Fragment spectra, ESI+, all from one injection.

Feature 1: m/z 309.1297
strong (>30%): 84.0809 [C5H10N+] 128.0707 [C6H10NO2+ loss of C5H11NO6] 130.0864 [C6H12NO2+ loss of C5H9NO6] 225.1237 273.1085 [C11H17N2O6+ loss of 2 H2O] 273.1448 291.1553
medium (5-30%): 130.0500 [C5H8NO3+ loss of C6H13NO5] 225.0871 [C10H13N2O4+ loss of CH8O4] 291.1187 [C11H19N2O7+ loss of H2O]
Annotation?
C11H21N2O8+; most likely C11H20N2O8 as [M+H]+. No structure assigned. Likely class: Carboxylic acids and derivatives. (p = 0.99) The spectrum may be mixed. Elutes at 9.9 min. Energy setting: 30.
Candidates for C11H20N2O8 [M+H]+, with the chance of each: NC(=O)CCC(NCC(=O)C(O)C(O)C(O)CO)C(=O)O: 0.48 | none of these: 0.52

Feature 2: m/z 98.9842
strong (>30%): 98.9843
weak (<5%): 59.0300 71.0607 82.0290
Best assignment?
Composition H4O4P+; not identified further. Possibly formed in the source. Elutes at 9.0 min. Energy setting: 30.

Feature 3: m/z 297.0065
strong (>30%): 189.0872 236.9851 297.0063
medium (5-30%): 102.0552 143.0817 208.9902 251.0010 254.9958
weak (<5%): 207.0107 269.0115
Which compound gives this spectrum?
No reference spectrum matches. No formula scored well. Losses from the precursor: CO to 269.0115, C2H2O to 254.9958, CH2O2 to 251.0010, C2H4O2 to 236.9851. Elutes at 9.5 min. Energy setting: 30.

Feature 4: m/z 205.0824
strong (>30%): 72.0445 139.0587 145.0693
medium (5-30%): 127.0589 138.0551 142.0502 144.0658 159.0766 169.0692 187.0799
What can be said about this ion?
Tentative composition C7H13N2O5+. The spectrum may be mixed. Elutes at 9.9 min. Energy setting: 30.

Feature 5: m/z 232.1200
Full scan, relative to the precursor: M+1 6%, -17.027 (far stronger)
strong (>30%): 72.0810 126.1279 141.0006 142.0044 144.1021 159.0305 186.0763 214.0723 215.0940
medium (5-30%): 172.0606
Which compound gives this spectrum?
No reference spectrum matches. No formula scored well. Losses from the precursor: NH3 to 215.0940. Small ions: 172.0606 C7H10NO4+, 144.1021 C7H14NO2+, 126.1279 C8H16N+, 72.0810 C4H10N+. Elutes at 10.0 min. Energy setting: 30.

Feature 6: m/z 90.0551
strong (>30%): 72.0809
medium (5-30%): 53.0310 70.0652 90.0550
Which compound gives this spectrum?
Composition C3H8NO2+; not identified further. This scan alone may not settle the call. Much of the strong signal is not assigned to this ion. Elutes at 10.5 min. Energy setting: 30.

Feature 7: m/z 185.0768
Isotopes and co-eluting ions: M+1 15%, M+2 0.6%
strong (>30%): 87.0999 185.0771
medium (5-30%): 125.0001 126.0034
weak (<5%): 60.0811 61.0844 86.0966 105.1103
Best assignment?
Composition C5H15NO4P+; not identified further. What was isolated is the M+1 isotope of that ion. Elutes at 9.0 min. Energy setting: 30.

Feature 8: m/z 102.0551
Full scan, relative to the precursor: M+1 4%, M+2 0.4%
strong (>30%): 56.0499 [C3H6N+ loss of CH2O2] 102.0551 [precursor]
medium (5-30%): 74.0238 [C2H4NO2+ loss of C2H4] 74.0602 [C3H8NO+ loss of CO] 84.0445 [C4H6NO+ loss of H2O]
Annotation?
Tentatively Homoserine lactone, NC1CCOC1=O or a related isomer (C4H7NO2, [M+H]+). Likely class: Carboxylic acids and derivatives. (p = 0.53). Elutes at 9.3 min. Energy setting: 30.
Candidates, with the chance of each: Homoserine lactone, NC1CCOC1=O as [M+H]+: 0.36 | Homoserine, NC(CCO)C(=O)O as [M+H-H2O]+: 0.04 | none of these: 0.60

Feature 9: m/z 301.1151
strong (>30%): 84.0445 [C4H6NO+] 130.0500 [C5H8NO3+ loss of C6H9N3O3] 144.0770 [C5H10N3O2+ loss of C6H7NO4] 172.0719 [C6H10N3O3+ loss of C5H7NO3] 226.0825 [C9H12N3O4+ loss of C2H5NO2] 238.0825 [C10H12N3O4+ loss of CH5NO2] 301.1147 [precursor]
medium (5-30%): 129.0660 [C5H9N2O2+ loss of C6H8N2O4] 155.0451 [C6H7N2O3+ loss of C5H10N2O3] 284.0881 [C11H14N3O6+ loss of NH3]
Annotation?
C11H17N4O6+; most likely C11H16N4O6 as [M+H]+. No structure assigned. Likely class: Carboxylic acids and derivatives. (p = 0.85). Elutes at 8.9 min. Energy setting: 30.
Candidates for C11H16N4O6 [M+H]+, with the chance of each: N#CCC(NC(=O)CCC(N)C(=O)O)C(=O)NCC(=O)O (in silico): 0.11 | none of these: 0.89

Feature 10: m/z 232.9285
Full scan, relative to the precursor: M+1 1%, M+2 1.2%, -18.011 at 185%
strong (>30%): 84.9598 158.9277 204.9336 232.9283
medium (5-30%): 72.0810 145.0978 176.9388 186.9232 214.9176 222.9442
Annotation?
Reads as inorganic or metal-containing ion. (p = 0.80). Elutes at 10.3 min. Energy setting: 30.

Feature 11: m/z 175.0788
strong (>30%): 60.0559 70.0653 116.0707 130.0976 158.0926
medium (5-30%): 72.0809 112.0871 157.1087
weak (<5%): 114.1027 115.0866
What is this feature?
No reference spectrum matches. No formula scored well. Small ions: 130.0976 C5H12N3O+, 112.0871 C5H10N3+. The spectrum may be mixed. Elutes at 9.4 min. Energy setting: 30.

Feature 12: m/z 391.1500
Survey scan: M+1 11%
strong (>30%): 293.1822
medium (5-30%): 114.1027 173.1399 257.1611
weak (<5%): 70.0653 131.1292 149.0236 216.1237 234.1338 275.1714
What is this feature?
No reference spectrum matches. No formula scored well. Small ions: 173.1399 C7H17N4O+, 114.1027 C5H12N3+. Elutes at 9.8 min. Energy setting: 30.

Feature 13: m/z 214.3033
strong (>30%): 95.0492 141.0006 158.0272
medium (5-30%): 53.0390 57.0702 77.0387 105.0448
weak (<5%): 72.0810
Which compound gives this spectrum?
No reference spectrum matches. No formula scored well. The spectrum may be mixed. Elutes at 9.4 min. Energy setting: 30.

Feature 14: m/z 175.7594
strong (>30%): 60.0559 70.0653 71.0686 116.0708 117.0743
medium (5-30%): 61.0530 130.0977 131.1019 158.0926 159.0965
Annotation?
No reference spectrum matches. No formula scored well. The spectrum may be mixed. Elutes at 9.4 min. Energy setting: 30.

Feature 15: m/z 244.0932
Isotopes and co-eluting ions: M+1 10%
strong (>30%): 84.0445 [C4H6NO+ loss of C5H8N2O4] 130.0500 [C5H8NO3+ from *C(=O)CCC(N)C(=O)O] 227.0664 [C9H11N2O5+ loss of NH3] 244.0930 [precursor]
medium (5-30%): 129.0660 [C5H9N2O2+ loss of C4H5NO3] 181.0610 [C8H9N2O3+ loss of CH5NO2] 198.0875 [C8H12N3O3+ loss of CH2O2]
weak (<5%): 83.0605 102.0552 115.0503 [C4H7N2O2+ from *NC(CC#N)C(=O)O]
What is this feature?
Likely gamma-Glutamyl-beta-cyanoalanine, N#CCC(NC(=O)CCC(N)C(=O)O)C(=O)O (C9H13N3O5, [M+H]+). Likely class: Carboxylic acids and derivatives. (p = 0.74). Elutes at 9.0 min. Energy setting: 30.
Candidates for C9H13N3O5 [M+H]+, with the chance of each: gamma-Glutamyl-beta-cyanoalanine, N#CCC(NC(=O)CCC(N)C(=O)O)C(=O)O: 0.74 | none of these: 0.26

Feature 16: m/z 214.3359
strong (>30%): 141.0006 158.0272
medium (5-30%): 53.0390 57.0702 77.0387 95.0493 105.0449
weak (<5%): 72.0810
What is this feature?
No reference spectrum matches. No formula scored well. The spectrum may be mixed. Elutes at 9.1 min. Energy setting: 30.

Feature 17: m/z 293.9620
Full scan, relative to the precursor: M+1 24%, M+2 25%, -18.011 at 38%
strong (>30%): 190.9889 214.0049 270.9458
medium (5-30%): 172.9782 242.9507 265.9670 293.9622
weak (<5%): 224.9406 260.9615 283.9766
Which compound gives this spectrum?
Reads as inorganic or metal-containing ion. (p = 0.80). Elutes at 10.1 min. Energy setting: 30.

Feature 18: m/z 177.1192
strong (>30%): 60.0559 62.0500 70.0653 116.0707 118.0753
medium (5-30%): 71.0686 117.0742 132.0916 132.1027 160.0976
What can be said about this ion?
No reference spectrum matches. No formula scored well. The spectrum may be mixed. Elutes at 9.4 min. Energy setting: 30.

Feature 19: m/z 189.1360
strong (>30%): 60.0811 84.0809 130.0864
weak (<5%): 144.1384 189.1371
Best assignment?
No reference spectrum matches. No formula scored well. Small ions: 130.0864 C6H12NO2+, 84.0809 C5H10N+, 60.0811 C3H10N+. Possible markers: 84.0809 (lysine or pipecolate immonium). The spectrum may be mixed. Elutes at 9.2 min. Energy setting: 30.

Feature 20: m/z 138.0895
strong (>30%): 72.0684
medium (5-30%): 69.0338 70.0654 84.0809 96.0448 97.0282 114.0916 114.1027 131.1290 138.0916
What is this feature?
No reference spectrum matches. No formula scored well. Small ions: 114.0916 C6H12NO+, 84.0809 C5H10N+, 70.0654 C4H8N+. Possible markers: 84.0809 (lysine or pipecolate immonium). Elutes at 9.8 min. Energy setting: 30.

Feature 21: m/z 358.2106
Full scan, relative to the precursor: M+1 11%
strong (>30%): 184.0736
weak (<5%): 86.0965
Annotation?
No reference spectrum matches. Ranked ion formulas (unconfirmed): C18H29N3NaO3+, score 0.12. Elutes at 9.1 min. Energy setting: 30.

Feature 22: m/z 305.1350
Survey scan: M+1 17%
strong (>30%): 114.0552 [C5H8NO2+ loss of C7H13NO5] 186.0768 [C8H12NO4+ loss of C4H9NO3] 287.1198 305.1372 [precursor]
medium (5-30%): 70.0653 [C4H8N+] 142.0865 [C7H12NO2+ loss of C5H9NO5] 175.1193 176.1229 185.0921 [C8H13N2O3+ loss of C4H8O4] 186.0959
What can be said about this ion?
Tentatively Deoxymugineic acid (DMA), O=C(O)C(O)CCNC(CCN1CCC1C(=O)O)C(=O)O or a related isomer (C12H20N2O7, [M+H]+). Likely class: Carboxylic acids and derivatives. (p = 0.57). Elutes at 9.8 min. Energy setting: 30.
Candidates for C12H20N2O7 [M+H]+, with the chance of each: Deoxymugineic acid (DMA), O=C(O)C(O)CCNC(CCN1CCC1C(=O)O)C(=O)O: 0.41 | none of these: 0.59

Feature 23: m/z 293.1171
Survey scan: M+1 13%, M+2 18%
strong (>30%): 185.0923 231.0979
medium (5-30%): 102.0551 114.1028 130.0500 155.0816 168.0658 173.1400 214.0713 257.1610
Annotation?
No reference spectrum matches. Ranked ion formulas (unconfirmed): C11H21N2O5S+, score 0.58. The first would be C11H20N2O5S as [M+H]+. Under C11H21N2O5S+: fragments: 231.0979 C9H15N2O5+, 214.0713 C9H12NO5+, 185.0923 C8H13N2O3+, 168.0658 C8H10NO3+, 155.0816 C7H11N2O2+, 130.0500 C5H8NO3+, 102.0551 C4H8NO2+. Elutes at 9.7 min. Energy setting: 30.

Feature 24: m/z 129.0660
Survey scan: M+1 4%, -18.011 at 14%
strong (>30%): 61.0110 83.0605 [C4H7N2+ loss of CH2O2] 129.0657 [precursor]
medium (5-30%): 55.0545 [C4H7+ loss of CH2N2O2] 81.0336 87.0263 101.0419
weak (<5%): 84.0444 [C4H6NO+ loss of CH3NO] 84.0805 111.0918
What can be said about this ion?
C5H9N2O2+; most likely C5H8N2O2 as [M+H]+. No structure assigned. Likely class: Carboxylic acids and derivatives. (p = 0.72). Elutes at 10.0 min. Energy setting: 30.
Candidates for C5H8N2O2 [M+H]+, with the chance of each: 2-Amino-4-cyanobutanoic acid, N#CCCC(N)C(=O)O: 0.13 | 5-amino-3,4-dihydro-2H-pyrrole-2-carboxylic acid, NC1=NC(C(=O)O)CC1: 0.10 | N=C1CNC(C(=O)O)C1 (in silico): 0.07 | none of these: 0.70

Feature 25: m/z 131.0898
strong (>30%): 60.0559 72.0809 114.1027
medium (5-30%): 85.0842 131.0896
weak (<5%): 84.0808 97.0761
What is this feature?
Tentatively Pipecolic acid, O=C(O)C1CCCCN1 (C6H11NO2, [M+H]+). Likely class: Carboxylic acids and derivatives. What was isolated is the M+1 isotope of that ion. (p = 0.65) The spectrum may be mixed. Elutes at 9.5 min. Energy setting: 30.

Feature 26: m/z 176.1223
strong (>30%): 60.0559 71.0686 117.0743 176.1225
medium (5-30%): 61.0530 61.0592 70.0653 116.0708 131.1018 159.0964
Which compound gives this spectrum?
Composition C6H15N4O2+; not identified further. What was isolated is the M+1 isotope of that ion. Elutes at 9.4 min. Energy setting: 30.

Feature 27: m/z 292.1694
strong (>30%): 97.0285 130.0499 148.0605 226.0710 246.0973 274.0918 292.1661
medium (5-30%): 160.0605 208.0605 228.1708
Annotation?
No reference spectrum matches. No formula scored well. Small ions: 130.0499 C5H8NO3+. The spectrum may be mixed. Elutes at 9.3 min. Energy setting: 30.

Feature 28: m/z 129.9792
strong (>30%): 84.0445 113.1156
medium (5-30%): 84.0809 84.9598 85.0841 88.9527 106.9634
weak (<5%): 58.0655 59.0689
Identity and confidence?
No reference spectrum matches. No formula scored well. The spectrum may be mixed. Elutes at 10.3 min. Energy setting: 30.

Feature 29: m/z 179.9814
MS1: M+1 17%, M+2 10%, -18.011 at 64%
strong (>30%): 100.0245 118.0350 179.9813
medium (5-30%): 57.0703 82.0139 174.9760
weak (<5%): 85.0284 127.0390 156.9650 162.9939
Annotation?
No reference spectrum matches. No formula scored well. Losses from the precursor: SO3 to 100.0245. Elutes at 10.1 min. Energy setting: 30.

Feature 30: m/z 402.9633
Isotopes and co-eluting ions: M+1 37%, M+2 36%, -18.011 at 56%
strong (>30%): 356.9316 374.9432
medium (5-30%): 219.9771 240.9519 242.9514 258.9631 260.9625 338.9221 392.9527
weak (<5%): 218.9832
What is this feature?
Reads as inorganic or metal-containing ion. (p = 0.65). Elutes at 10.1 min. Energy setting: 30.

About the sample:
Sample origin: Arabidopsis thaliana
MS platform: Thermo Q Exactive HF hybrid Orbitrap
Sample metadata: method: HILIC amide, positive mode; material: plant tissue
Study: Arabidopsis Nit1 knockout metabolomics
Accession: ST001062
